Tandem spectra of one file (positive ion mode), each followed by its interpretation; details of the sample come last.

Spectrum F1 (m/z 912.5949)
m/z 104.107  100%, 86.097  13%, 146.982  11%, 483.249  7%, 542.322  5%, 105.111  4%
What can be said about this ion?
Fragments with one fitting formula: 104.107 C5H14NO+, 86.097 C5H12N+. Possible markers: 104.107 (choline). Formula: undetermined. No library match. RT 4.9 min.

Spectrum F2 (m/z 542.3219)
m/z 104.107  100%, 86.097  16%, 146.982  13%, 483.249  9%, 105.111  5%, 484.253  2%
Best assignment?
C26H50NNaO7P+; most likely C26H50NO7P as [M+Na]+. No structure assigned. Likely class: Glycerophospholipids. RT 4.9 min.
Annotated peaks: 86.097 C5H12N+; 104.107 C5H14NO+; 146.982 C2H5NaO4P+; 483.249 C23H41NaO7P+ (C3H9N lost)

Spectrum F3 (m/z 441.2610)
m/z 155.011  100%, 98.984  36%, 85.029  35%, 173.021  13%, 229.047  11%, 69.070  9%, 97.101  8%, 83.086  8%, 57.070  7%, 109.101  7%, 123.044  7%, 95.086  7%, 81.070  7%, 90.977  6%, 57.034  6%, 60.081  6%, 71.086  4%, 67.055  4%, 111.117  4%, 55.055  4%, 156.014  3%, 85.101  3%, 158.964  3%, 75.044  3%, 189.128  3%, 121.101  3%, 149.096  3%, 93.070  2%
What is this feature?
Tentatively the lipid LPG O-14:1 (C20H41O8P, [M+H]+). RT 4.9 min.
Annotated peaks: 57.034 C3H5O+; 57.070 C4H9+; 69.070 C5H9+; 71.086 C5H11+; 81.070 C6H9+; 83.086 C6H11+; 85.029 C4H5O2+; 95.086 C7H11+; 97.101 C7H13+; 98.984 H4O4P+; 109.101 C8H13+; 123.044 C7H7O2+; 155.011 C3H8O5P+; 173.021 C3H10O6P+; 229.047 C6H14O7P+

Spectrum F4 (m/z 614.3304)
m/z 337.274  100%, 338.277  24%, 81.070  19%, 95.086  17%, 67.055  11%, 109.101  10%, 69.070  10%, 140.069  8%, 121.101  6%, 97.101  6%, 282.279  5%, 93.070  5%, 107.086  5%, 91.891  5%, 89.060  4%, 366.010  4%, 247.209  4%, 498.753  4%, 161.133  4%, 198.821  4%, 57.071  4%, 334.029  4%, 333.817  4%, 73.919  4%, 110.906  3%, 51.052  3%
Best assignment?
Tentatively the lipid LPI 18:2 (C27H49O12P, [M+NH4]+). RT 4.7 min.
Annotated peaks: 67.055 C5H7+; 69.070 C5H9+; 81.070 C6H9+; 89.060 C4H9O2+; 93.070 C7H9+; 95.086 C7H11+; 97.101 C7H13+; 107.086 C8H11+; 109.101 C8H13+; 121.101 C9H13+; 161.133 C12H17+; 337.274 C21H37O3+

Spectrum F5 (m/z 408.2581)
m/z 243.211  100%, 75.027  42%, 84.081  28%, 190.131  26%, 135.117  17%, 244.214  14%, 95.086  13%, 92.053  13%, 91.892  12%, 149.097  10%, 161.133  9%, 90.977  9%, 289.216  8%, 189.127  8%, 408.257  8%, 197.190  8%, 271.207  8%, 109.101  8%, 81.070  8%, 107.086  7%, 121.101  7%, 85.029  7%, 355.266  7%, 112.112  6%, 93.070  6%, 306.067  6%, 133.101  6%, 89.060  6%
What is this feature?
Fragments with one fitting formula: 161.133 C12H17+, 149.097 C10H13O+, 135.117 C10H15+, 133.101 C10H13+, 121.101 C9H13+, 112.112 C7H14N+, 109.101 C8H13+, 107.086 C8H11+, 95.086 C7H11+, 93.070 C7H9+, 89.060 C4H9O2+, 85.029 C4H5O2+, 84.081 C5H10N+, 81.070 C6H9+. Possible markers: 84.081 (lysine or pipecolate immonium). Formula candidates: C23H38NO3S+, score 0.28. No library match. RT 4.8 min.

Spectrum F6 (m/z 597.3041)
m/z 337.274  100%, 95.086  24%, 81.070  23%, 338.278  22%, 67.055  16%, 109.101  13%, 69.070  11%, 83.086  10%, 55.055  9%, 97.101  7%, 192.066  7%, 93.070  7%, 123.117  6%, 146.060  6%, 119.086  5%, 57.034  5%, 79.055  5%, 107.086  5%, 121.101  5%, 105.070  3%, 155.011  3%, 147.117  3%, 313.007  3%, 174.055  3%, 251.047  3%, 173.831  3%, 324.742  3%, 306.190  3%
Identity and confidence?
Tentatively the lipid LPI 18:2 (C27H49O12P, [M+H]+). RT 4.7 min.
Annotated peaks: 55.055 C4H7+; 57.034 C3H5O+; 67.055 C5H7+; 69.070 C5H9+; 79.055 C6H7+; 81.070 C6H9+; 83.086 C6H11+; 93.070 C7H9+; 95.086 C7H11+; 97.101 C7H13+; 107.086 C8H11+; 109.101 C8H13+; 119.086 C9H11+; 121.101 C9H13+; 123.117 C9H15+; 337.274 C21H37O3+

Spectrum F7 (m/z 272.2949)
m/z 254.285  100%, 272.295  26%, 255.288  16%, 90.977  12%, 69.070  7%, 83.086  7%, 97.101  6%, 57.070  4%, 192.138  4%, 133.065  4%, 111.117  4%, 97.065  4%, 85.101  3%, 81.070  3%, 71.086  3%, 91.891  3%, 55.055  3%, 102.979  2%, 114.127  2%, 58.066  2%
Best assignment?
Tentatively the lipid SPB 17:0;O (C17H37NO, [M+H]+). RT 4.8 min.
Annotated peaks: 57.070 C4H9+; 69.070 C5H9+; 83.086 C6H11+; 97.101 C7H13+; 254.285 C17H36N+ (H2O lost); 272.295 precursor

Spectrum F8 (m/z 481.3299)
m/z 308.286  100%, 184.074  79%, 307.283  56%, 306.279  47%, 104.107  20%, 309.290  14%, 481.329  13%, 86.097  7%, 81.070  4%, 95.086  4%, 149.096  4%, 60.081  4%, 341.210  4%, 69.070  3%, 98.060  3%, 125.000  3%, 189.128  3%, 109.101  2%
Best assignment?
Fragments with one fitting formula: 104.107 C5H14NO+, 86.097 C5H12N+. Possible markers: 104.107 (choline). Formula: undetermined. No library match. RT 4.8 min.

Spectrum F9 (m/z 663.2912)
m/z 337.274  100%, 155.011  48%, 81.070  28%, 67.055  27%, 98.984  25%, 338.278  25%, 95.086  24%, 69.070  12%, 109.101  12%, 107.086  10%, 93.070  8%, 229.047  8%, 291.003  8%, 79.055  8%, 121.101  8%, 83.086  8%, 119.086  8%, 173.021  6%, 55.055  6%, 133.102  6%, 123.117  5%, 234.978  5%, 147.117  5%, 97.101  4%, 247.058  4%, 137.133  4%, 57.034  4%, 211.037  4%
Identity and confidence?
Fragments with one fitting formula: 133.102 C10H13+, 123.117 C9H15+, 121.101 C9H13+, 119.086 C9H11+, 109.101 C8H13+, 107.086 C8H11+, 95.086 C7H11+, 93.070 C7H9+, 83.086 C6H11+, 81.070 C6H9+, 79.055 C6H7+, 69.070 C5H9+, 67.055 C5H7+, 55.055 C4H7+. Formula: undetermined. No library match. RT 4.8 min.

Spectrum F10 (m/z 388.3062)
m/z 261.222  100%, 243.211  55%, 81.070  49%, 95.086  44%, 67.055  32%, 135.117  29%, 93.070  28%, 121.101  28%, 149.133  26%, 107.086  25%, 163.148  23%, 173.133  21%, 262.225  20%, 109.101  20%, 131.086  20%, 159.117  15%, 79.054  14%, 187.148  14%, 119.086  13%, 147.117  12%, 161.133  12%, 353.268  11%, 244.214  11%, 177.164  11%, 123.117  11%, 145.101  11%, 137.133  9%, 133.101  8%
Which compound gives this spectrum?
C21H42NO5+; most likely C21H38O5 as [M+NH4]+. No structure assigned. RT 4.9 min.
Annotated peaks: 67.055 C5H7+; 79.054 C6H7+; 81.070 C6H9+; 93.070 C7H9+; 95.086 C7H11+; 107.086 C8H11+; 109.101 C8H13+; 119.086 C9H11+; 121.101 C9H13+; 123.117 C9H15+; 131.086 C10H11+; 133.101 C10H13+; 135.117 C10H15+; 137.133 C10H17+; 145.101 C11H13+; 147.117 C11H15+; 149.133 C11H17+; 159.117 C12H15+; 161.133 C12H17+; 163.148 C12H19+; 173.133 C13H17+; 177.164 C13H21+; 187.148 C14H19+; 243.211 C18H27+; 261.222 C18H29O+; 353.268 C21H37O4+ (H2O + NH3 lost)

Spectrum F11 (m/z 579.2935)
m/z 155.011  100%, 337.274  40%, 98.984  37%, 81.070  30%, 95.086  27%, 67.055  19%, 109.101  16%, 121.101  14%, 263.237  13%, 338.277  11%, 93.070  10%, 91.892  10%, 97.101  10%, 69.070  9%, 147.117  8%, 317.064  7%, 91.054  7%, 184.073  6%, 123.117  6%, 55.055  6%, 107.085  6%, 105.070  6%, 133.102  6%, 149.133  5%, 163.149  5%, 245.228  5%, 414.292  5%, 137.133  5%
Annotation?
Best ion formula, uncertain: C27H48O11P+. Likely class: Glycerophospholipids. RT 4.8 min.
Annotated peaks: 55.055 C4H7+; 67.055 C5H7+; 69.070 C5H9+; 81.070 C6H9+; 91.054 C7H7+; 93.070 C7H9+; 95.086 C7H11+; 97.101 C7H13+; 98.984 H4O4P+; 105.070 C8H9+; 107.085 C8H11+; 109.101 C8H13+; 121.101 C9H13+; 123.117 C9H15+; 133.102 C10H13+; 137.133 C10H17+; 147.117 C11H15+; 149.133 C11H17+; 155.011 C3H8O5P+; 163.149 C12H19+; 245.228 C18H29+; 263.237 C18H31O+; 317.064 C9H18O10P+; 337.274 C21H37O3+

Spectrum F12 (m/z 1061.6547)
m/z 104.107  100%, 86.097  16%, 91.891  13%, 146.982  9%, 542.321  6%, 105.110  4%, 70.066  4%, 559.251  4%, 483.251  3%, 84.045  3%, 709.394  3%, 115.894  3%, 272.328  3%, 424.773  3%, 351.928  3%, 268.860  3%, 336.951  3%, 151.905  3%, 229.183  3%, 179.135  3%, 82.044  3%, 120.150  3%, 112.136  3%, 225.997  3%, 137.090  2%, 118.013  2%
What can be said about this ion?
Likely the lipid LPC 18:2 (C26H50NO7P, [2M+Na]+). Another ion of the same compound would help confirm this. RT 4.9 min.
Annotated peaks: 70.066 C4H8N+; 86.097 C5H12N+; 104.107 C5H14NO+; 146.982 C2H5NaO4P+

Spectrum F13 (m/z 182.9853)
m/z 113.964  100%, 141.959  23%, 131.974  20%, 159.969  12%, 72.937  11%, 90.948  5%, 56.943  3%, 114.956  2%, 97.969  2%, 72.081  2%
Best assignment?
Likely inorganic or metal-containing ion. RT 4.8 min.

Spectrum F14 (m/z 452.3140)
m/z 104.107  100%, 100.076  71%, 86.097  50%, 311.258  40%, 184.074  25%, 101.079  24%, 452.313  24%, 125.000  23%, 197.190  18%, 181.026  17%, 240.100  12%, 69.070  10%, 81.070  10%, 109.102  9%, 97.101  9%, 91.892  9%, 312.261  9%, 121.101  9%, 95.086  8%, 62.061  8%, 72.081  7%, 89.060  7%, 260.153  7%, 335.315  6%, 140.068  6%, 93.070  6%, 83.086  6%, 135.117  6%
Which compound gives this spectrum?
Tentatively the lipid LPC O-14:1 (C22H46NO6P, [M+H]+). RT 4.7 min.
Annotated peaks: 62.061 C2H8NO+; 69.070 C5H9+; 72.081 C4H10N+; 81.070 C6H9+; 83.086 C6H11+; 86.097 C5H12N+; 93.070 C7H9+; 95.086 C7H11+; 97.101 C7H13+; 100.076 C5H10NO+; 104.107 C5H14NO+; 109.102 C8H13+; 121.101 C9H13+; 125.000 C2H6O4P+; 135.117 C10H15+; 181.026 C5H10O5P+; 184.074 C5H15NO4P+; 197.190 C13H25O+; 240.100 C8H19NO5P+; 311.258 C19H35O3+; 452.313 precursor

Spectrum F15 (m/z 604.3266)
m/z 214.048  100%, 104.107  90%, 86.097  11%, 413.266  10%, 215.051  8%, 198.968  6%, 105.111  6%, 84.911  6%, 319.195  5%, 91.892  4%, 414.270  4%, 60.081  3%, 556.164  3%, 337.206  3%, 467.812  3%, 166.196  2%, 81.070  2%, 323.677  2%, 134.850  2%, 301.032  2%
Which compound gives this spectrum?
C34H47NNaO7+; most likely C34H47NO7 as [M+Na]+. No structure assigned. RT 4.9 min.
Chance of each structure for C34H47NO7 [M+Na]+: CC(CCC(=O)O)C1CCC2C3C(O)CC4CC(OC(=O)CC5C(=O)Nc6ccccc65)CCC4(C)C3CC(O)C12C (in silico) 17%; not listed 83%
Annotated peaks: 86.097 C5H12N+; 104.107 C5H14NO+; 214.048 C10H9NNaO3+; 413.266 C24H38NaO4+

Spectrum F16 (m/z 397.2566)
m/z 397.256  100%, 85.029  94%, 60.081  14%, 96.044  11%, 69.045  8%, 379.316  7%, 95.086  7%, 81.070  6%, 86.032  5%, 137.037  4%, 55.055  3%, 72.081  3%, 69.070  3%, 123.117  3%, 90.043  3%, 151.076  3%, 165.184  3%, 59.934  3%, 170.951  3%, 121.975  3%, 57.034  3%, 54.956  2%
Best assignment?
Best ion formula, uncertain: C20H38NaO6+. RT 4.8 min.
Annotated peaks: 81.070 C6H9+; 85.029 C4H5O2+; 95.086 C7H11+; 397.256 precursor

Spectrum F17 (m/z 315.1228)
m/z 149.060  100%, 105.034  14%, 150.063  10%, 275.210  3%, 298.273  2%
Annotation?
Likely Diethylene glycol dibenzoate, O=C(OCCOCCOC(=O)c1ccccc1)c1ccccc1 (C18H18O5, [M+H]+). RT 4.8 min.
Chance of each structure for C18H18O5 [M+H]+: Diethylene glycol dibenzoate, O=C(OCCOCCOC(=O)c1ccccc1)c1ccccc1 84%; not listed 16%
Annotated peaks: 105.034 C7H5O+ benzoyl; 149.060 C9H9O2+ (*CCOC(=O)c1ccccc1)

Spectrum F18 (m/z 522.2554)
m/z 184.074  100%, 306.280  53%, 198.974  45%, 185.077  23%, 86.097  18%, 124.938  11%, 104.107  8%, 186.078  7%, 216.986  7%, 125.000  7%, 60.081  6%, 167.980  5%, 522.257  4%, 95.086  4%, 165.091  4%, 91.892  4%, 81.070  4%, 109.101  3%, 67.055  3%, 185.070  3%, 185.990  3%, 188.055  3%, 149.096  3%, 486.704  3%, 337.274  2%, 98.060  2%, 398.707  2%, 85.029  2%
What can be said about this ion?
Fragments with one fitting formula: 104.107 C5H14NO+, 86.097 C5H12N+, 60.081 C3H10N+. Formula: undetermined. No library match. RT 4.8 min.

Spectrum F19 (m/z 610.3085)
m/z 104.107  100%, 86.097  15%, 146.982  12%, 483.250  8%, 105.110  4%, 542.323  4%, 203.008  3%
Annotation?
Fragments with one fitting formula: 104.107 C5H14NO+, 86.097 C5H12N+. Possible markers: 104.107 (choline), 86.097 (leucine or isoleucine immonium). Formula: undetermined. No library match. RT 4.9 min.

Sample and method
Source: Mus musculus
Instrument: Q Exactive
Study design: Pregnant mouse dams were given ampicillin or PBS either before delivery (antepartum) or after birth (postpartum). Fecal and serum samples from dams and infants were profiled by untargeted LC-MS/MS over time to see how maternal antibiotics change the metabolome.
Method: C18 positive mode DDA Q Exactive
Material: feces
Title: Maternal Infant Mouse Antibiotics
